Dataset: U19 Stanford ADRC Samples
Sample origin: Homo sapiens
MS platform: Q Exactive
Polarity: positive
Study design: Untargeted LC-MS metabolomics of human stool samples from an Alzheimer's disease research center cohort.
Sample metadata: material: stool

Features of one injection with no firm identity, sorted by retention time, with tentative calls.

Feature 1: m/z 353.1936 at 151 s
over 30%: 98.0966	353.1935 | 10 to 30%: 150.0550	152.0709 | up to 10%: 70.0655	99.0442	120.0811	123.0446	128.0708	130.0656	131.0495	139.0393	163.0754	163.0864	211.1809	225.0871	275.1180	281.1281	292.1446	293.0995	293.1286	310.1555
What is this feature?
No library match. Ranked ion formulas (unconfirmed): C15H25N6O4+, score 0.19. By mass alone: 163.0864 C9H11N2O+, 152.0709 C8H10NO2+, 139.0393 C7H7O3+, 130.0656 C9H8N+, 128.0708 C6H10NO2+, 123.0446 C7H7O2+, 120.0811 C8H10N+, 99.0442 C5H7O2+, 98.0966 C6H12N+, 70.0655 C4H8N+. Possible markers: 130.0656 (indole methylene).

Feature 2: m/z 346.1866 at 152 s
over 30%: 107.0493 [C7H7O+]	149.0964 [C10H13O+] | 10 to 30%: 85.0286 [C4H5O2+] | up to 10%: 55.0548	97.0286 [C5H5O2+]	108.0527	127.0393 [C6H7O3+]	145.0499 [C6H9O4+]	150.0998	173.0601 [C11H9O2+]	215.1070 [C14H15O2+]
Identity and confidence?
Tentatively Rhododendrin, CC(CCc1ccc(O)cc1)OC1OC(CO)C(O)C(O)C1O or a related isomer (C16H24O7, [M+NH4]+). Likely class: Fatty Acyls.
Ranked candidates for C16H24O7 [M+NH4]+: Rhododendrin, CC(CCc1ccc(O)cc1)OC1OC(CO)C(O)C(O)C1O: 69%; CC(O)CCc1ccc(OC2OC(CO)C(O)C(O)C2O)cc1: 6%; not listed: 25%

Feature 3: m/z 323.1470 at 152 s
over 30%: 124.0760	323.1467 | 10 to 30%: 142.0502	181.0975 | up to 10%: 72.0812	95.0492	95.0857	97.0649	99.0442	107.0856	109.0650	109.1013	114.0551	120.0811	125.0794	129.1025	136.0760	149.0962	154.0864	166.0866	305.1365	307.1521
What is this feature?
Composition C15H24NaO6+; not identified further. This ion alone may not settle the call.

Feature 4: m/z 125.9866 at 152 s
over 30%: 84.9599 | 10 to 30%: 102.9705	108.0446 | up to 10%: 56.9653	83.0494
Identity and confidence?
Probably not a sample metabolite as such: calcium adduct ion, CaC3H4NO2+.

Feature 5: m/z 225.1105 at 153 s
over 30%: 99.0442 [C5H7O2+]	123.0807 [C8H11O+]	225.1100 [precursor] | 10 to 30%: 71.0495 [C4H7O+]	93.0700 [C7H9+]	105.0701 [C8H9+]	107.0857 [C8H11+]	109.0650 [C7H9O+]	109.1014 [C8H13+]	119.0858 [C9H11+]	121.0651 [C8H9O+]	121.1014 [C9H13+]	125.0600 [C7H9O2+]	125.0964 [C8H13O+]	133.1015 [C10H13+]	139.0757 [C8H11O2+]	149.0963 [C10H13O+]	151.1120 [C10H15O+]	161.1327	167.0704	207.1383	209.1539
Annotation?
Ion formula probably C10H18NaO4+. The call may need more than this one scan.

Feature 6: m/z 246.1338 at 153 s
over 30%: 83.0857 [C6H11+]	99.0442 [C5H7O2+]	109.0651 [C7H9O+]	123.0807 [C8H11O+]	133.1015 [C10H13+]	153.0912 [C9H13O2+]	165.0913 [C10H13O2+]	169.0862 [C9H13O3+]	183.1021 [C10H15O3+]	193.1228	211.0968 [C11H15O4+]	211.1332	229.1073 [C11H17O5+] | 10 to 30%: 95.0857 [C7H11+]	107.0858 [C8H11+]	119.0858 [C9H11+]	125.0964 [C8H13O+]	141.0913 [C8H13O2+]	147.1172	151.1119 [C10H15O+]	167.1068 [C10H15O2+]	193.0867 [C11H13O3+]
What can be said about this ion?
Ion C11H20NO5+, likely [M+NH4]+ of C11H16O5; structure open.

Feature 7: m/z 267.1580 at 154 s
over 30%: 249.1484	267.1572 [precursor] | 10 to 30%: 85.0649 [C5H9O+]	95.0493 [C6H7O+]	99.0442 [C5H7O2+]	109.0650 [C7H9O+]	123.0806 [C8H11O+]	125.0601 [C7H9O2+]	127.0758 [C7H11O2+]	141.0914 [C8H13O2+]	145.1015 [C11H13+]	161.1326 [C12H17+]	169.0861 [C9H13O3+]	171.1171 [C13H15+]	173.0965	185.1328	187.0969 [C9H15O4+]	191.1071	203.1434	221.1539	231.1382	233.1175
Best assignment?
Ion formula probably C13H24NaO4+. A better scan would help confirm this.

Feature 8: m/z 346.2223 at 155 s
over 30%: 107.0493 [C7H7O+]	137.0602 [C8H9O2+]	138.0553 [C7H8NO2+]	149.0964 [C10H13O+]	166.0501 [C8H8NO3+]	182.0817 [C9H12NO3+]	209.1177	241.0973	287.1026	301.1189 | 10 to 30%: 85.0286 [C4H5O2+]	86.0966 [C5H12N+]	95.0492 [C6H7O+]	99.0442 [C5H7O2+]	109.0651 [C7H9O+]	125.0600 [C7H9O2+]	164.0707 [C9H10NO2+]	226.0867	265.1437 [C15H21O4+]	269.0909	283.1544 [C15H23O5+]	293.1751 [C17H25O4+]
What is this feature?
Ion formula probably C17H32NO6+. A better scan would help confirm this.

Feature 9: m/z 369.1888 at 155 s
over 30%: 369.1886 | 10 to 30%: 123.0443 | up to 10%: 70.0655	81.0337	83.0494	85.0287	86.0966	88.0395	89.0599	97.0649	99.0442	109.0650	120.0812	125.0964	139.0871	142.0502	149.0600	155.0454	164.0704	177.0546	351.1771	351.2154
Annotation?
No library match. Ranked ion formulas (unconfirmed): C15H25N6O5+, score 0.84. If right, neutral C15H24N6O5, [M+H]+. Assuming C15H25N6O5+: peaks explained: 351.1771 C15H23N6O4+, 177.0546 C10H9O3+, 164.0704 C9H10NO2+, 155.0454 C6H7N2O3+, 149.0600 C9H9O2+, 142.0502 C6H8NO3+, 139.0871 C7H11N2O+, 125.0964 C8H13O+, 123.0443 C7H7O2+, 120.0812 C8H10N+, 109.0650 C7H9O+, 99.0442 C5H7O2+, 97.0649 C6H9O+, 89.0599 C4H9O2+, 88.0395 C3H6NO2+, 86.0966 C5H12N+, 85.0287 C4H5O2+, 83.0494 C5H7O+, 81.0337 C5H5O+, 70.0655 C4H8N+.

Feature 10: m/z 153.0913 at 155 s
over 30%: 81.0700 [C6H9+]	93.0700 [C7H9+]	95.0492 [C6H7O+]	102.0221	107.0856 [C8H11+]	109.0651 [C7H9O+]	111.0806 [C7H11O+]	113.9639	125.0964 [C8H13O+]	130.0172	153.0913 [precursor] | 10 to 30%: 55.0184 [C3H3O+]	67.0546 [C5H7+]	79.0545 [C6H7+]	84.0115	94.0734	95.0855 [C7H11+]	108.0445	111.0442 [C6H7O2+]	125.0601 [C7H9O2+]	129.0203	135.0808 [C9H11O+]
Best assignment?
Ion C9H13O2+, likely [M+H]+ of C9H12O2; structure open.

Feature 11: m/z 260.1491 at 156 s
over 30%: 60.0812	121.1014 [C9H13+]	160.0759 [C10H10NO+]	202.0867	207.1019 [C12H15O3+]	225.1123 [C12H17O4+]	227.1280	243.1229 [C12H19O5+] | 10 to 30%: 99.0442 [C5H7O2+]	109.0650 [C7H9O+]	123.0807 [C8H11O+]	133.0651 [C9H9O+]	161.0963 [C11H13O+]	163.1119 [C11H15O+]	165.0912 [C10H13O2+]	167.1069 [C10H15O2+]	179.1069 [C11H15O2+]	181.1226 [C11H17O2+]	189.0915 [C12H13O2+]	191.1070	207.1385	209.1175
What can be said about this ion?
Composition C12H22NO5+; not identified further.

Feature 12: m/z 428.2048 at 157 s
over 30%: 104.1071 [C5H14NO+]	184.0738 [C5H15NO4P+] | 10 to 30%: 86.0966 [C5H12N+]	428.2049 [precursor] | up to 10%: 60.0813 [C3H10N+]	105.1105	125.0002 [C2H6O4P+]	185.0772	410.1942 [C17H33NO8P+]
Best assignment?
Likely the lipid LPC 9:1;O2 (C17H34NO9P, [M+H]+).

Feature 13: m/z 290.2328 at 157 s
over 30%: 123.0807 [C8H11O+]	125.0600 [C7H9O2+]	127.1120 [C8H15O+]	195.1020	209.1540 [C13H21O2+]	227.1644 [C13H23O3+]	237.1123	255.1229 | 10 to 30%: 99.0442 [C5H7O2+]	101.0598 [C5H9O2+]	109.1014 [C8H13+]	111.0807 [C7H11O+]	125.0964 [C8H13O+]	127.0756 [C7H11O2+]	133.1016 [C10H13+]	151.1119 [C10H15O+]	169.0861	191.1071	191.1432 [C13H19O+]	209.1176	210.1573	273.1340
Which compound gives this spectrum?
Ion formula probably C15H32NO4+.

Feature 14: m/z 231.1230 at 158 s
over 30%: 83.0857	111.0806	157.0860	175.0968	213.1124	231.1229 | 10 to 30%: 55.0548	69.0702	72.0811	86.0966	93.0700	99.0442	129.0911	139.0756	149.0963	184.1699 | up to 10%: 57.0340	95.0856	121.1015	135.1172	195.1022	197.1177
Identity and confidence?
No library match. Formula: undetermined. Precursor loses H2O to 213.1124, C6H10O5 to 69.0702. By mass alone: 157.0860 C8H13O3+, 139.0756 C8H11O2+, 129.0911 C7H13O2+, 121.1015 C9H13+, 111.0806 C7H11O+, 99.0442 C5H7O2+, 95.0856 C7H11+, 93.0700 C7H9+, 86.0966 C5H12N+, 83.0857 C6H11+, 72.0811 C4H10N+, 69.0702 C5H9+, 57.0340 C3H5O+, 55.0548 C4H7+.

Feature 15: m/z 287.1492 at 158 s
over 30%: 59.0497 [C3H7O+]	107.0493 [C7H7O+]	163.0755	167.0705 [C9H11O3+]	195.1021 [C11H15O3+]	213.1125 [C11H17O4+] | 10 to 30%: 99.0441 [C5H7O2+]	135.0808 [C9H11O+]	167.1068 [C10H15O2+]	193.0865 [C11H13O3+]	207.1383 [C13H19O2+]	253.1073 [C13H17O5+] | up to 10%: 95.0856 [C7H11+]	109.0649 [C7H9O+]	121.0652 [C8H9O+]	149.0964 [C10H13O+]	168.0738	189.1278 [C13H17O+]	211.0969 [C11H15O4+]	217.1225	235.1334	253.1435
Annotation?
Ion C14H23O6+, likely [M+H]+ of C14H22O6; structure open.
Ranked candidates for C14H22O6 [M+H]+: COc1cc(CCCO)cc(OC)c1OC(CO)CO: 13%; not listed: 87%

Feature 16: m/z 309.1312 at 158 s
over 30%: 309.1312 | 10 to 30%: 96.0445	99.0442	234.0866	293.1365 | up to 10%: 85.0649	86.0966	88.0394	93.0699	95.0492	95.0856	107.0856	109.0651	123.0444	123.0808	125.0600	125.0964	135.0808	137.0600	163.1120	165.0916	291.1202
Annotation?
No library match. Formula: undetermined. Precursor loses H2O to 291.1202. By mass alone: 165.0916 C10H13O2+, 163.1120 C11H15O+, 137.0600 C8H9O2+, 135.0808 C9H11O+, 125.0964 C8H13O+, 125.0600 C7H9O2+, 123.0808 C8H11O+, 123.0444 C7H7O2+, 109.0651 C7H9O+, 107.0856 C8H11+, 99.0442 C5H7O2+, 96.0445 C5H6NO+, 95.0856 C7H11+, 95.0492 C6H7O+, 93.0699 C7H9+, 88.0394 C3H6NO2+, 86.0966 C5H12N+, 85.0649 C5H9O+. Possible markers: 86.0966 (leucine or isoleucine immonium).

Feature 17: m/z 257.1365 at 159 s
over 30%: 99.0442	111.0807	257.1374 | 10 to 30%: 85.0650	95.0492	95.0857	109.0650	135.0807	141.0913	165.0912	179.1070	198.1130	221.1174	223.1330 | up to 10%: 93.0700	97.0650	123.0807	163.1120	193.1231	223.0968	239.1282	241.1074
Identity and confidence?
Ion formula probably C16H18NO2+. What was isolated is the M+1 isotope of that ion.

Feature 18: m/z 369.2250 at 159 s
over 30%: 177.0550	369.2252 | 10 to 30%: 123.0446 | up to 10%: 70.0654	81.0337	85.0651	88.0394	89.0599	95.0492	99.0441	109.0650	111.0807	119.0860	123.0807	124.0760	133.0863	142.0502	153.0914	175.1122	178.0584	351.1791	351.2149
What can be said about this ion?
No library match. Formula: undetermined. Precursor loses H2O to 351.2149. By mass alone: 153.0914 C9H13O2+, 142.0502 C6H8NO3+, 133.0863 C6H13O3+, 124.0760 C7H10NO+, 123.0807 C8H11O+, 123.0446 C7H7O2+, 119.0860 C9H11+, 111.0807 C7H11O+, 109.0650 C7H9O+, 99.0441 C5H7O2+, 95.0492 C6H7O+, 89.0599 C4H9O2+, 88.0394 C3H6NO2+, 85.0651 C5H9O+, 81.0337 C5H5O+, 70.0654 C4H8N+. Possible markers: 89.0599 (polyethylene glycol unit).

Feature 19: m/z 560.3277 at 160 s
over 30%: 87.0442 [C4H7O2+]	89.0598 [C4H9O2+]	133.0862 [C6H13O3+]	181.0498 [C9H9O4+] | 10 to 30%: 69.0339 [C4H5O+]	99.0442 [C5H7O2+]	111.0442 [C6H7O2+]	125.0600 [C7H9O2+]	155.0706 [C8H11O3+]	182.0533 | up to 10%: 70.0655	83.0494 [C5H7O+]	86.0966	90.0631	95.0493 [C6H7O+]	131.0705 [C6H11O3+]	137.0600 [C8H9O2+]	173.0813 [C8H13O4+]	177.1122 [C8H17O4+]	183.0547	195.1235 [C8H19O5+]	199.0971 [C10H15O4+]
Which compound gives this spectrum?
Ion C24H50NO13+, likely [M+NH4]+ of C24H46O13; structure open.

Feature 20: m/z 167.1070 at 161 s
over 30%: 84.9599	107.0857 [C8H11+]	149.0964 [C10H13O+]	167.1069 [precursor] | 10 to 30%: 102.9704	109.0650 [C7H9O+]	121.1015 [C9H13+] | up to 10%: 71.0495	79.0545 [C6H7+]	81.0701 [C6H9+]	93.0700 [C7H9+]	105.0702	108.0891	120.0811	120.9811	123.0807 [C8H11O+]	125.9866	127.0757	131.0858	143.9971	150.0997
Annotation?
Composition C10H15O2+; not identified further.

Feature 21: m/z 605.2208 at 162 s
over 30%: 87.0442 [C4H7O2+]	89.0598 [C4H9O2+]	99.0442 [C5H7O2+]	133.0863 [C6H13O3+] | 10 to 30%: 69.0339 [C4H5O+]	111.0443 [C6H7O2+]	155.0705 [C8H11O3+] | up to 10%: 73.0288 [C3H5O2+]	83.0493 [C5H7O+]	90.0632	95.0492 [C6H7O+]	125.0600 [C7H9O2+]	131.0707 [C6H11O3+]	134.0896	137.0601	173.0813 [C8H13O4+]	177.1125 [C8H17O4+]
Best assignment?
Tentatively Lyoniresinol 9'-glucoside, COc1cc(C2c3c(cc(OC)c(O)c3OC)CC(CO)C2COC2OC(CO)C(O)C(O)C2O)cc(OC)c1O or a related isomer (C28H38O13, [M+Na]+). Likely class: Lignan glycosides. This ion alone may not settle the call.

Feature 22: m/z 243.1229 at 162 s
over 30%: 71.0495 [C4H7O+]	85.0286 [C4H5O2+]	95.0493 [C6H7O+]	99.0442 [C5H7O2+]	101.0599 [C5H9O2+]	107.0857 [C8H11+]	109.1014 [C8H13+]	119.0858 [C9H11+]	121.1015 [C9H13+]	123.0807 [C8H11O+]	125.0964 [C8H13O+]	127.0757 [C7H11O2+]	133.1016 [C10H13+]	135.0808 [C9H11O+]	149.0964 [C10H13O+]	151.1120 [C10H15O+]	161.0963 [C11H13O+]	165.0914 [C10H13O2+]	167.1069 [C10H15O2+]	179.1069 [C11H15O2+]	207.1384	209.1540
What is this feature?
Ion formula probably C12H19O5+.
